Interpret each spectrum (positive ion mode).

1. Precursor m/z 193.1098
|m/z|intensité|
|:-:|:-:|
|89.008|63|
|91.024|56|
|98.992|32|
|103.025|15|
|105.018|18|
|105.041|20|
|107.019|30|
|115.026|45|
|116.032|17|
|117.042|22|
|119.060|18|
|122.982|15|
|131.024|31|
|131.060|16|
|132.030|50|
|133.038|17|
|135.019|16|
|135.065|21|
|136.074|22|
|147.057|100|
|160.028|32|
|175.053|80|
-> Low-mass fragments fit 131.060 C8H7N2+, 119.060 C7H7N2+. tR 192 s.

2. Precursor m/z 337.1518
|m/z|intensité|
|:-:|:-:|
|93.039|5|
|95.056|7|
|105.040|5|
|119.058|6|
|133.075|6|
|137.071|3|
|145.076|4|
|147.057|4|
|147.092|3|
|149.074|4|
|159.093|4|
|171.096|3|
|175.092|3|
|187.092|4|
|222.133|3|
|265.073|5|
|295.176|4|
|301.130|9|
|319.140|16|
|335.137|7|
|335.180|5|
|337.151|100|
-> Mass differences fit H2O to 319.140, 2 H2O to 301.130. Low-mass fragments fit 133.075 C8H9N2+. tR 195 s.

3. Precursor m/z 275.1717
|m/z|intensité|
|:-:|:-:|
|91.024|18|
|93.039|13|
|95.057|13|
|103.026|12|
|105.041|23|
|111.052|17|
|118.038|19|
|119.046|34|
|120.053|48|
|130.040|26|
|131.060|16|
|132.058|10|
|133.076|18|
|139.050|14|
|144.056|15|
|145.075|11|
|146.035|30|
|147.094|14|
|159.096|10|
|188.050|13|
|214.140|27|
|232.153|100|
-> Low-mass fragments fit 139.050 C6H7N2O2+. tR 200 s.

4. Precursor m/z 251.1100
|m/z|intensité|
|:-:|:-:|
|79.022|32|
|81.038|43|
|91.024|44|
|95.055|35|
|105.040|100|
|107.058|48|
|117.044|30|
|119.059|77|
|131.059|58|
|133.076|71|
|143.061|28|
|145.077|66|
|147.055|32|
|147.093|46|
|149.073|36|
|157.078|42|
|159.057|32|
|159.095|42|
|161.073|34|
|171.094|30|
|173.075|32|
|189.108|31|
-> No confident match or formula. tR 203 s.

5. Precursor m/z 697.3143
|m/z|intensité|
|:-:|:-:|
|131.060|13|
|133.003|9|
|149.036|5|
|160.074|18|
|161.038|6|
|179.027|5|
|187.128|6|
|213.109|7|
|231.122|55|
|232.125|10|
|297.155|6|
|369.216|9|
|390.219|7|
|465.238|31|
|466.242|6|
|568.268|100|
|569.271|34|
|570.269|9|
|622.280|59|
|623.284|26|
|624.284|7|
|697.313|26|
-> Mass differences fit C2H5NO2 to 622.280, C5H7NO3 to 568.268. Low-mass fragments fit 131.060 C8H7N2+. tR 204 s.

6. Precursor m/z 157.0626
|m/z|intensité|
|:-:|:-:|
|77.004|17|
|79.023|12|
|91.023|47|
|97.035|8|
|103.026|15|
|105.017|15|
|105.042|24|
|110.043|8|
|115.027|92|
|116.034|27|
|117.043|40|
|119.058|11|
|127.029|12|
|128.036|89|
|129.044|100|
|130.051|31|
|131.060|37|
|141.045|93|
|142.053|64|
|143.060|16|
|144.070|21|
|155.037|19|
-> Mass differences fit HCN to 130.051. Low-mass fragments fit 143.060 C9H7N2+, 141.045 C9H5N2+, 116.034 C4H6NO3+. tR 206 s.

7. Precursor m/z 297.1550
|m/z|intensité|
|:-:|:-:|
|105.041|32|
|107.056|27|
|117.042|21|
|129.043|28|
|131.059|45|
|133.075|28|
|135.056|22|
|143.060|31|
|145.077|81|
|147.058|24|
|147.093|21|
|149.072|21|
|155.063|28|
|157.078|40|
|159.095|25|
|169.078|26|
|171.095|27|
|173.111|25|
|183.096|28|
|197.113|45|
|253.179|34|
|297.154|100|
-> Low-mass fragments fit 143.060 C9H7N2+. tR 207 s.

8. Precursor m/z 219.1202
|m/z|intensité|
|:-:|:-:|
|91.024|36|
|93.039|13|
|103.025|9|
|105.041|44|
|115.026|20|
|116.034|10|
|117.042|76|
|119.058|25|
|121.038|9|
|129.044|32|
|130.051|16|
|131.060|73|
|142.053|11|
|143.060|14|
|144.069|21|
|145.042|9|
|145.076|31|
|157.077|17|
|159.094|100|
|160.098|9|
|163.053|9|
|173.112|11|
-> Unassigned. tR 207 s.

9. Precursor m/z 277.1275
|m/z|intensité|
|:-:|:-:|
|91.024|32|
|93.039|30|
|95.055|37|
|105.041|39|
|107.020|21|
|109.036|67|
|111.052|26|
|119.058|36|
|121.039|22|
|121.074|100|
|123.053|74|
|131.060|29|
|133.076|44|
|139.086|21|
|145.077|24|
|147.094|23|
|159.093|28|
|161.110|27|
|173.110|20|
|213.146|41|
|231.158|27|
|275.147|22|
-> Low-mass fragments fit 133.076 C8H9N2+, 131.060 C8H7N2+. tR 208 s.

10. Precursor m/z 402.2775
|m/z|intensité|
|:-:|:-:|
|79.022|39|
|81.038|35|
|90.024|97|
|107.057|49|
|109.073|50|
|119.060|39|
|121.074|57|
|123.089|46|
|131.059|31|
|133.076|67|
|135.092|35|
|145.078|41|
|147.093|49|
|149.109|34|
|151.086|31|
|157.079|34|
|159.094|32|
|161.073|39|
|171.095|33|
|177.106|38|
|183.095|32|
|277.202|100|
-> Low-mass fragments fit 135.092 C8H11N2+, 133.076 C8H9N2+, 119.060 C7H7N2+. tR 218 s.

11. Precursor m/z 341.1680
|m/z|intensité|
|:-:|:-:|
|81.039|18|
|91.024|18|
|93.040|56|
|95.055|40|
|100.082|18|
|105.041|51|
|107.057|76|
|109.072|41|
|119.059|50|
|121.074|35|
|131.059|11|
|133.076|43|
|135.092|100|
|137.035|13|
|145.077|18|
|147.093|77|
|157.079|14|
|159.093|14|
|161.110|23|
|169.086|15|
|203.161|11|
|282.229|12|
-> Low-mass fragments fit 135.092 C8H11N2+, 133.076 C8H9N2+. tR 221 s.

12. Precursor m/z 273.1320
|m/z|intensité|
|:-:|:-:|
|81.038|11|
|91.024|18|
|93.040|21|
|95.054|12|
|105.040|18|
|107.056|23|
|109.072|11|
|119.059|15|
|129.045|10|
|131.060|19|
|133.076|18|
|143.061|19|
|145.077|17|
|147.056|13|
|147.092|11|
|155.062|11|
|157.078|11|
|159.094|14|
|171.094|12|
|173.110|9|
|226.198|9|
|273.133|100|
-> Low-mass fragments fit 133.076 C8H9N2+, 131.060 C8H7N2+. tR 224 s.

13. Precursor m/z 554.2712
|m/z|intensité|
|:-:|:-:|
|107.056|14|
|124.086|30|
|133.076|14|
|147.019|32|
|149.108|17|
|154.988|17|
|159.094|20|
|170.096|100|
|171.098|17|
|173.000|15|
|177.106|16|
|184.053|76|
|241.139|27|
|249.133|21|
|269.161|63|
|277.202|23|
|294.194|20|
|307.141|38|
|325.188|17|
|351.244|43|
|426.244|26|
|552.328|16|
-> Low-mass fragments fit 170.096 C12H12N+, 149.108 C9H13N2+, 133.076 C8H9N2+. tR 226 s.

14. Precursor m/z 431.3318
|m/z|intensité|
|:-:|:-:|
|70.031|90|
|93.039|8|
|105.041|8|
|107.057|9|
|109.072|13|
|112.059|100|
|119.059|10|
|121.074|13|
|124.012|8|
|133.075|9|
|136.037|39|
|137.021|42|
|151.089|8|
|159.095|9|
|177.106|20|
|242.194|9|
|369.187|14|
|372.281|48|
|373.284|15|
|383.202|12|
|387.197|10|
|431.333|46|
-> Low-mass fragments fit 133.075 C8H9N2+. tR 252 s.

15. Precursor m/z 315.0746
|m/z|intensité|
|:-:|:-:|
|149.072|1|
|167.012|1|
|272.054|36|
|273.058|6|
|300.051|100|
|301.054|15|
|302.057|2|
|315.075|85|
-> Ranked ion formulas (unconfirmed): C12H16N2O6P+ (score 0.28, explains 69%). tR 258 s.

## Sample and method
Organism: Atheniella adonia
MS platform: impact HD
Sample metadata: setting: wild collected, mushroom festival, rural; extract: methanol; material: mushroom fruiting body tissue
Project: Mount Pisgah Mushrooms 2019 Samples
Repository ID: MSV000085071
